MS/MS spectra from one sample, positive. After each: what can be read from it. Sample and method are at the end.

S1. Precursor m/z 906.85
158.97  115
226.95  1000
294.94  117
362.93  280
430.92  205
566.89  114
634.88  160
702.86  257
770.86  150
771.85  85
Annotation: Ion formula probably C57H112NO6+. This scan alone may not settle the call. Elutes at 12.1 min.

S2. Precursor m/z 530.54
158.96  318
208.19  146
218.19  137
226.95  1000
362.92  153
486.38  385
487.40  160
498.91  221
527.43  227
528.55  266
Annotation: Reads as inorganic or metal-containing ion. This scan alone may not settle the call. Elutes at 12.4 min.

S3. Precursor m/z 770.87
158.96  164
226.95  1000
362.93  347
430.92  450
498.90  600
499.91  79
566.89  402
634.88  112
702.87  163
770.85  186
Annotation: Likely salt cluster ion: C11H7O18F6Na10+. Elutes at 12.4 min.

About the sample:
Organism: Cyanobacteria
Mass spectrometer: maXis
Preparation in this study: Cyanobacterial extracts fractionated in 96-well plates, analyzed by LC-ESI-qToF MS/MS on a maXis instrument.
Method: LC-ESI-qToF MS/MS, maXis
Dataset: Cyanobacteria
